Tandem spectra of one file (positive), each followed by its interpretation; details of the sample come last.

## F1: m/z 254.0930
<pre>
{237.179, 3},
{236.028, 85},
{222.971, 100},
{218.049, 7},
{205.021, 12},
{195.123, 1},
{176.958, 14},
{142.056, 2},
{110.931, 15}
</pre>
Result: Ion formula C13H17ClNO2+; adduct and structure open. This scan alone may not settle the call. Some main peaks are unassigned, so the spectrum may be mixed. It comes off at 5.3 min.

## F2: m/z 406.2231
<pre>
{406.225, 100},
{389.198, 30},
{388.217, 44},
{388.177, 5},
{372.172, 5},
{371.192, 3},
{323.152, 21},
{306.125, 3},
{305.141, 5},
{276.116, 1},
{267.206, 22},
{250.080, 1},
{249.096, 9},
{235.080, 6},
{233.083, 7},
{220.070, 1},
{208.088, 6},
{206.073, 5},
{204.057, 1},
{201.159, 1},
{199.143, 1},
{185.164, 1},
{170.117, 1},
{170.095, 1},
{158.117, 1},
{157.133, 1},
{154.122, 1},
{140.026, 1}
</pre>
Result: Ion C22H33ClN3O2+, likely [M+H]+ of C22H32ClN3O2; structure open. (p = 0.83). It comes off at 5.3 min.
Peak assignments: 206.073 C12H13ClN+; 208.088 C12H15ClN+ (C10H18N2O2 lost); 233.083 C13H14ClN2+ (C9H19NO2 lost); 267.206 C15H27N2O2+ (C7H6ClN lost); 305.141 C17H22ClN2O+ (C5H11NO lost); 306.125 C17H21ClNO2+ (C5H12N2 lost); 323.152 C17H24ClN2O2+ (C5H9N lost); 389.198 C22H30ClN2O2+ (NH3 lost); 406.225 precursor

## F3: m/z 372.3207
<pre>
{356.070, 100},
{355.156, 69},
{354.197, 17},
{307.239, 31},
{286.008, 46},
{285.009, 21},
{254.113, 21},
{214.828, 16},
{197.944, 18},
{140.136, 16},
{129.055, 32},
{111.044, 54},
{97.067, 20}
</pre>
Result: Low-mass fragments fit 129.055 C6H9O3+, 111.044 C6H7O2+. It comes off at 5.4 min.

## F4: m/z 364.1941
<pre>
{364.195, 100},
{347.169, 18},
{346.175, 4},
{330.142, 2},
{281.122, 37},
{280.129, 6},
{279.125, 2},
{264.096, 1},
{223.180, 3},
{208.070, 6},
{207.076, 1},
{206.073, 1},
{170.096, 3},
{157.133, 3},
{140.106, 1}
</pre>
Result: Losses from the precursor: NH3 to 347.169. Low-mass fragments fit 170.096 C12H12N+, 157.133 C8H17N2O+. Candidate ion formulas, none certain: C15H27N5NaO4+, score 0.48. It comes off at 5.4 min.

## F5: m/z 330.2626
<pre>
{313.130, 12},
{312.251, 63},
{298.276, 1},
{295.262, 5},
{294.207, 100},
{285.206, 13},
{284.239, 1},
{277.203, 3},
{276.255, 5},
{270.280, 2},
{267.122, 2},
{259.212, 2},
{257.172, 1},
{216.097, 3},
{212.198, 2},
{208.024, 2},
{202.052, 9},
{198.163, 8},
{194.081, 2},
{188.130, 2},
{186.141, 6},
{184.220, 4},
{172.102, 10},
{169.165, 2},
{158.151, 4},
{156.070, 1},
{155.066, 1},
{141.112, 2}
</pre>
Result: Ion formula C18H36NO4+; adduct and structure open. Some main peaks are unassigned, so the spectrum may be mixed. It comes off at 5.5 min.

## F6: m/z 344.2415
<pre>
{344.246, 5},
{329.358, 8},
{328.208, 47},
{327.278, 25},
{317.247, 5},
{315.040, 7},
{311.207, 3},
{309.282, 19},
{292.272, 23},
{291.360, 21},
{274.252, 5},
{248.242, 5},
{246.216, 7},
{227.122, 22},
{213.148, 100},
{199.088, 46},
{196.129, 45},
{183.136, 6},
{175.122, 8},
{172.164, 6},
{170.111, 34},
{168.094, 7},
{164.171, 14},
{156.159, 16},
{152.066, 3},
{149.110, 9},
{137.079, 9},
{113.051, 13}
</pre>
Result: Best ion formula, uncertain: C18H34NO5+. Some main peaks are unassigned, so the spectrum may be mixed. It comes off at 5.5 min.

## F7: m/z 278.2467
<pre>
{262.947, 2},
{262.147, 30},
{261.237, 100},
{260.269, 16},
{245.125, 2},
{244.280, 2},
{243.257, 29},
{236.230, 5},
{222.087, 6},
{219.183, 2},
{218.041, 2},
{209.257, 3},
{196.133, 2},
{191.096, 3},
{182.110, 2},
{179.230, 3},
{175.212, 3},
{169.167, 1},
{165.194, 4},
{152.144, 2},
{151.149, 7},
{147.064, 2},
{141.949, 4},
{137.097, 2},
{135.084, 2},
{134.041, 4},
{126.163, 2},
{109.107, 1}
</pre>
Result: Ion formula C18H32NO+; adduct and structure open. This scan alone may not settle the call. Some main peaks are unassigned, so the spectrum may be mixed. It comes off at 5.6 min.

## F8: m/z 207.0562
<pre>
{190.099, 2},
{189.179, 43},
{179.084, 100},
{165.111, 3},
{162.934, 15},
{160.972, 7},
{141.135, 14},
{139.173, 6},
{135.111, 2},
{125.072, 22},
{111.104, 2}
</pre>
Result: Ion formula C12H12ClO+; adduct and structure open. This scan alone may not settle the call. Some main peaks are unassigned, so the spectrum may be mixed. It comes off at 5.7 min.

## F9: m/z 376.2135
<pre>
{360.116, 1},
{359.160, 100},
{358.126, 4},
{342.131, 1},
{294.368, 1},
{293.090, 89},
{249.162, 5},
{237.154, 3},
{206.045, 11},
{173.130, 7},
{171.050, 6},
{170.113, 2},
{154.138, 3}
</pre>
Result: Best ion formula, uncertain: C21H31ClN3O+. This scan alone may not settle the call. Some main peaks are unassigned, so the spectrum may be mixed. It comes off at 5.7 min.

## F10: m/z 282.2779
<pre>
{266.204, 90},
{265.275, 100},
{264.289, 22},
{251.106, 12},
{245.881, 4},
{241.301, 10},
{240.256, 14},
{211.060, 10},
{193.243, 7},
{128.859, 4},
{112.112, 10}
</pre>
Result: Ion C18H36NO+, likely [M+H]+ of C18H35NO; structure open. Some main peaks are unassigned, so the spectrum may be mixed. It comes off at 5.8 min.

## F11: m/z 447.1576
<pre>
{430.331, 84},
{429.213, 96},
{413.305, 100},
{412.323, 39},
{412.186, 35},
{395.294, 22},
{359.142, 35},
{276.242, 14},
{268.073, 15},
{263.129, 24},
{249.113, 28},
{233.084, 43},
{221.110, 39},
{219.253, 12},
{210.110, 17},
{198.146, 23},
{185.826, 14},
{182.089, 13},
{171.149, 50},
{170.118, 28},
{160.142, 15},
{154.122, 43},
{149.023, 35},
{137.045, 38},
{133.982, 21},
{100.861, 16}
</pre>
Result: Low-mass fragments fit 171.149 C9H19N2O+, 170.118 C9H16NO2+, 137.045 C5H5N4O+. It comes off at 5.9 min.

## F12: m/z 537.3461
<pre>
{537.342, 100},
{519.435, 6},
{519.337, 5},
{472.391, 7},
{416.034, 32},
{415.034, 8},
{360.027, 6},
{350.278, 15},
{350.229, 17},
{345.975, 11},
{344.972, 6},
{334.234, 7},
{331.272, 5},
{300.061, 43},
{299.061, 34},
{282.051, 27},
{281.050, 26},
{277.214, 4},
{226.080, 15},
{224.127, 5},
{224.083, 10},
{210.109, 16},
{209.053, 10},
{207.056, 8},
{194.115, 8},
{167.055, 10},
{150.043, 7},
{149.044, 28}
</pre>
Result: Losses from the precursor: H2O to 519.337. It comes off at 5.9 min.

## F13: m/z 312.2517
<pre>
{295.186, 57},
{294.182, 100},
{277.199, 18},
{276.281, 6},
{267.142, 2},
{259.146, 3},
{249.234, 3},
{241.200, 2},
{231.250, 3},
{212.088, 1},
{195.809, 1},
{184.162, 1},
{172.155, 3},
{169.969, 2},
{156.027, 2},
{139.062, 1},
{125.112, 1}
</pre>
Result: Ion formula C18H34NO3+; adduct and structure open. This scan alone may not settle the call. Some main peaks are unassigned, so the spectrum may be mixed. It comes off at 6.0 min.

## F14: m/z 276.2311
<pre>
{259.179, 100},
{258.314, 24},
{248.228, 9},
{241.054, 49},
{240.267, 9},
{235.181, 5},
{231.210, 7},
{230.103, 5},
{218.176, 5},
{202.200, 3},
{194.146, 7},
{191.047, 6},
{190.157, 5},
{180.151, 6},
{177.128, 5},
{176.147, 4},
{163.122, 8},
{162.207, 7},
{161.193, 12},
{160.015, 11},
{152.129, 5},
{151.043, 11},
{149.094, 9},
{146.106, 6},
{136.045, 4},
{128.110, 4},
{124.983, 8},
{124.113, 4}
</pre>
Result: Ion formula C18H30NO+; adduct and structure open. This scan alone may not settle the call. Some main peaks are unassigned, so the spectrum may be mixed. It comes off at 6.1 min.

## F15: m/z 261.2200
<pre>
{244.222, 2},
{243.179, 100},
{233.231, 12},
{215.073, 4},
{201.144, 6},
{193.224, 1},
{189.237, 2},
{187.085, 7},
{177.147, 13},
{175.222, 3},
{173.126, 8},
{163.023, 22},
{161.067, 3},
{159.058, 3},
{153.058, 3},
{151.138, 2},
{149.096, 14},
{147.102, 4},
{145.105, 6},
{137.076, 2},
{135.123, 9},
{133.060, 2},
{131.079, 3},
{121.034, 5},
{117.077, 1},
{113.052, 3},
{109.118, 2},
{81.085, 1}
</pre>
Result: Ion formula C18H29O+; adduct and structure open. This scan alone may not settle the call. Some main peaks are unassigned, so the spectrum may be mixed. It comes off at 6.2 min.

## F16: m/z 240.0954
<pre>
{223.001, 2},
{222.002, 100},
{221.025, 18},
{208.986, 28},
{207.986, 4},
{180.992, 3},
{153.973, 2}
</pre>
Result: Best ion formula, uncertain: C13H17ClNO+. What was isolated is the M+2 isotope of that ion. It comes off at 6.3 min.

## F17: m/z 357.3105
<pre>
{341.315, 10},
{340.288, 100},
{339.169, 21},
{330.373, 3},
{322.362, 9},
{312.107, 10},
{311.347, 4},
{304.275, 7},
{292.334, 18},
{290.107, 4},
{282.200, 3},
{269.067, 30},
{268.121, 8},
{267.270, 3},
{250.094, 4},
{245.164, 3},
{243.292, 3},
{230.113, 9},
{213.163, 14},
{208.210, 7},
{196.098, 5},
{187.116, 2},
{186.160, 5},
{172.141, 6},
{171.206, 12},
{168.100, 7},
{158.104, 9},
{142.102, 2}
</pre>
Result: Best ion formula, uncertain: C20H41N2O3+. This scan alone may not settle the call. It comes off at 6.3 min.

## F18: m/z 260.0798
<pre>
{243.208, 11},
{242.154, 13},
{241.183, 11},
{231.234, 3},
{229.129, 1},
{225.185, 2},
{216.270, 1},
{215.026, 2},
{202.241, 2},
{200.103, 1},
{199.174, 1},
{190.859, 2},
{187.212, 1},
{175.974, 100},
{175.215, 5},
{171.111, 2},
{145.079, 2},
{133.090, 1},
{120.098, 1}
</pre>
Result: Ion formula C13H16ClNNaO+; adduct and structure open. Another ion of the same compound would help confirm this. Some main peaks are unassigned, so the spectrum may be mixed. It comes off at 6.4 min.

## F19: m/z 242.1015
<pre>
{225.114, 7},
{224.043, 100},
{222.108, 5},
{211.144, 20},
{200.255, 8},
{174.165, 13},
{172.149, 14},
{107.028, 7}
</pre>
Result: Best ion formula, uncertain: C11H16NO5+. This scan alone may not settle the call. Some main peaks are unassigned, so the spectrum may be mixed. It comes off at 6.5 min.

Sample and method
Sample origin: Mus musculus
Mass spectrometer: LTQ Orbitrap Velos
This injection: extract: MPLEx chloroform/methanol, lipid phase; treatment: mock (PBS); time: 6 days; material: brain cortex; method: LC-MS/MS lipidomics, positive mode, C18 150 mm; strain: C57BL/6J
Dataset: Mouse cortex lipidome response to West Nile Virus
Keywords: omics, lipidomics, WNV
